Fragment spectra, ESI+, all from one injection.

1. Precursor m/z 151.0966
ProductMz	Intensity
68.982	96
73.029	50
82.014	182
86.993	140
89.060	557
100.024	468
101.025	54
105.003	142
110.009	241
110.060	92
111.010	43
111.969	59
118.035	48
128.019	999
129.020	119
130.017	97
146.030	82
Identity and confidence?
Likely formula C6H14O4 ([M+H]+, ion C6H15O4+). Some main peaks are unassigned, so the spectrum may be mixed. tR 0.1 min.

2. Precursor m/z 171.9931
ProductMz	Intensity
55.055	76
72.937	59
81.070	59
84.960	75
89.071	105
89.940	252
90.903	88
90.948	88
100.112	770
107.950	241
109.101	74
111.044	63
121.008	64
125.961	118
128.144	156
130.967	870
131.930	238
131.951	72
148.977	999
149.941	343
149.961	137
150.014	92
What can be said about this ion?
Reads as inorganic or metal-containing ion. tR 0.1 min.

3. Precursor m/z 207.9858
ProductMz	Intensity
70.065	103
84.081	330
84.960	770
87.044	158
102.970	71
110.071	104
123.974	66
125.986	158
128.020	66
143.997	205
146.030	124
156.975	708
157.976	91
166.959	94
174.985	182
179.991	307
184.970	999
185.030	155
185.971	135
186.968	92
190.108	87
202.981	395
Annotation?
Likely calcium adduct ion: CaC6H6N3OS+. tR 0.2 min.

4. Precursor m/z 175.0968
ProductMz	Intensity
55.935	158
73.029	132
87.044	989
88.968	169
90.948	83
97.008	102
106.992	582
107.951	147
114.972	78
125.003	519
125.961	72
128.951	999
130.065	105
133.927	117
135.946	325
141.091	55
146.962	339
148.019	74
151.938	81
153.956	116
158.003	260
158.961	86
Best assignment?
Ion formula probably C8H15O4+. The call may need more than this one scan. Some main peaks are unassigned, so the spectrum may be mixed. tR 0.1 min.

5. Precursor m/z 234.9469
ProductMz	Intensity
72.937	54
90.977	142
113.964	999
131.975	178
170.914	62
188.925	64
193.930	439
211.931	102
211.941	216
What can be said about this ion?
Reads as inorganic or metal-containing ion. tR 0.1 min.

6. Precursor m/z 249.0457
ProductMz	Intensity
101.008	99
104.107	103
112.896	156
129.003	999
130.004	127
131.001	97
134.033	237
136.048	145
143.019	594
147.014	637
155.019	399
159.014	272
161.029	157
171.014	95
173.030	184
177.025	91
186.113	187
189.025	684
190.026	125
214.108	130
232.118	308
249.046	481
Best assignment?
Losses from the precursor: C2H4O2 to 189.025. Formula: undetermined. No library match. tR 0.2 min.

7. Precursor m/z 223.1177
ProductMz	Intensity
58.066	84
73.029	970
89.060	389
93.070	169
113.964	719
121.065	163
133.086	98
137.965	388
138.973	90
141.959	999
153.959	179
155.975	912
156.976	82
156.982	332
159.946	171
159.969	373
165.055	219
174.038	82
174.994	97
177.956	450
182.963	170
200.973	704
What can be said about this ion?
Ion formula C9H19O6+; adduct and structure open. A better scan would help confirm this. Some main peaks are unassigned, so the spectrum may be mixed. tR 0.1 min.

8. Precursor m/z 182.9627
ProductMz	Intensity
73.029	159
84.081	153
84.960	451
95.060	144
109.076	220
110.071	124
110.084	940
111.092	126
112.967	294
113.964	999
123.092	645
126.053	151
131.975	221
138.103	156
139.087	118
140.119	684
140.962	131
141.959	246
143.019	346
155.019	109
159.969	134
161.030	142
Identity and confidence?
Formula: undetermined. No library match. tR 0.2 min.

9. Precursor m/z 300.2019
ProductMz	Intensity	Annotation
57.070	45	C4H9+
87.044	46	C4H7O2+
89.060	999	C4H9O2+
90.063	59
95.086	70	C7H11+
105.070	41	C8H9+
133.086	688	C6H13O3+
134.090	51
151.097	42	C6H15O4+
157.849	47
164.921	107
177.112	153
186.225	42
276.899	52
283.175	343	C12H27O7+ loss of NH3
Identity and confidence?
Tentatively Hexaethylene glycol, OCCOCCOCCOCCOCCOCCO (C12H26O7, [M+NH4]+). Likely class: Organooxygen compounds. tR 0.1 min.
Structure candidates for C12H26O7 [M+NH4]+, most likely first: Hexaethylene glycol, OCCOCCOCCOCCOCCOCCO 0.69 | something else 0.31

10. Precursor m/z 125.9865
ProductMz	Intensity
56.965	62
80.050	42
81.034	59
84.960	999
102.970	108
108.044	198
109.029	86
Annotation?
Likely calcium adduct ion: CaC3H4NO2+. tR 0.2 min.

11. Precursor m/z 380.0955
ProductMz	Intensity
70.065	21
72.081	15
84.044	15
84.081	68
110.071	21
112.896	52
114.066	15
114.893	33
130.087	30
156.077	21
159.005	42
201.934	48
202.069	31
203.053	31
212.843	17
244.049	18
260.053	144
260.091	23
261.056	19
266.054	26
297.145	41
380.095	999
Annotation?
Ion formula probably C12H23KNO10+. This ion alone may not settle the call. tR 0.2 min.

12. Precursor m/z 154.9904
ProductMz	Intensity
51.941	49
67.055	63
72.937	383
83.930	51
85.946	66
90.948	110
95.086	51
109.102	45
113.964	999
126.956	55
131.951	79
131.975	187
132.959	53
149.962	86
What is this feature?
Reads as inorganic or metal-containing ion. tR 0.1 min.

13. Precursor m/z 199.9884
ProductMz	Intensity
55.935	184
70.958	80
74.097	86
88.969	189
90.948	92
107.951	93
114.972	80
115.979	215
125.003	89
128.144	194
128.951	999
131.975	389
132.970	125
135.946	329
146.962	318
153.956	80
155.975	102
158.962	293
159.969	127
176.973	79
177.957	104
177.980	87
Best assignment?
Reads as inorganic or metal-containing ion. tR 0.1 min.

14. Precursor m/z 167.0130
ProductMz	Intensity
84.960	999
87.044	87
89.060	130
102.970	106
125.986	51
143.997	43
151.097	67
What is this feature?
Reads as inorganic or metal-containing ion. tR 0.1 min.

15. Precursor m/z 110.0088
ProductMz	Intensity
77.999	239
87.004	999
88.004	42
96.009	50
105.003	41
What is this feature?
Likely magnesium adduct ion: MgC3H4NO2+. tR 0.1 min.

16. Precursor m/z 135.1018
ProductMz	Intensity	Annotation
73.029	91	C3H5O2+ loss of C3H10O
73.065	999	C4H9O+ loss of C2H6O2
74.068	51
89.060	125	C4H9O2+ loss of C2H6O
91.054	43
Which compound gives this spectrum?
[M+H]+ of C6H14O3; a weak lead is 2-(2-Ethoxyethoxy)ethanol, CCOCCOCCO or something close to it. tR 0.2 min.
Structure candidates for C6H14O3 [M+H]+, most likely first: 2-(2-Ethoxyethoxy)ethanol, CCOCCOCCO 0.47 | something else 0.53

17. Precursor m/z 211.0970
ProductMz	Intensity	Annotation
87.044	213	C4H7O2+
88.076	48
89.060	172	C4H9O2+
105.034	572	C7H5O+
106.037	55
113.964	185
126.092	50
133.086	72
149.060	999	C9H9O2+ loss of C2H6O2
150.063	70
170.914	41
175.097	94
187.917	82
188.925	60
193.930	232
195.123	153
What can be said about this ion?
[M+H]+ of C11H14O4; a weak lead is 2-(2-Hydroxyethoxy)ethyl benzoate, O=C(OCCOCCO)c1ccccc1 or something close to it. tR 0.2 min.
Structure candidates for C11H14O4 [M+H]+, most likely first: 2-(2-Hydroxyethoxy)ethyl benzoate, O=C(OCCOCCO)c1ccccc1 0.43 | something else 0.57

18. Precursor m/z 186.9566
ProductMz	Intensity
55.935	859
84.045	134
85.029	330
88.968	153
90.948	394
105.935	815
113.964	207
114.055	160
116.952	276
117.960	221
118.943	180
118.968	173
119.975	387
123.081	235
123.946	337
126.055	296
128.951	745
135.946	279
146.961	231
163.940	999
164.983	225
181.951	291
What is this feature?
Reads as inorganic or metal-containing ion. tR 0.1 min.

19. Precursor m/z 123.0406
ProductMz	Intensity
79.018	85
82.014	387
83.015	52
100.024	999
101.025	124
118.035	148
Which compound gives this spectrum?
Likely magnesium adduct ion: MgC4H7N2O+. tR 0.2 min.

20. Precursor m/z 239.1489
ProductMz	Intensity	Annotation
73.029	210	C3H5O2+
87.044	43	C4H7O2+
89.060	999	C4H9O2+
105.034	93	C7H5O+
133.086	419	C6H13O3+
151.097	40	C6H15O4+ loss of C4H8O2
163.075	89
170.914	52
193.930	75
195.123	267	C8H19O5+ loss of C2H4O
What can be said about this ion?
Tentatively pentaethylene glycol, OCCOCCOCCOCCOCCO (C10H22O6, [M+H]+). Likely class: Organooxygen compounds. tR 0.1 min.
Structure candidates for C10H22O6 [M+H]+, most likely first: pentaethylene glycol, OCCOCCOCCOCCOCCO 0.60 | something else 0.40

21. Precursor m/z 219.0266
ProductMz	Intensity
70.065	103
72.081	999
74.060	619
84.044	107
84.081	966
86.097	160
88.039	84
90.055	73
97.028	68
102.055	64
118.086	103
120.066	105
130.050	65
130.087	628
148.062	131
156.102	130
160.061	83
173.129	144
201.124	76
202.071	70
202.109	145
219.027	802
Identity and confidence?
Low-mass fragments fit 130.050 C5H8NO3+, 102.055 C4H8NO2+, 97.028 C5H5O2+, 90.055 C3H8NO2+, 88.039 C3H6NO2+, 84.044 C4H6NO+, 74.060 C3H8NO+, 70.065 C4H8N+. Formula: undetermined. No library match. tR 0.3 min.

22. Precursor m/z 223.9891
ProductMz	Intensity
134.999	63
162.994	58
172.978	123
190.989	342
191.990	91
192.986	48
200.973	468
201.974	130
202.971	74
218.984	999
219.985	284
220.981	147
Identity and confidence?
Reads as metal adduct ion. tR 0.2 min.

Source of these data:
Source: Homo sapiens
Mass spectrometer: Q Exactive
Study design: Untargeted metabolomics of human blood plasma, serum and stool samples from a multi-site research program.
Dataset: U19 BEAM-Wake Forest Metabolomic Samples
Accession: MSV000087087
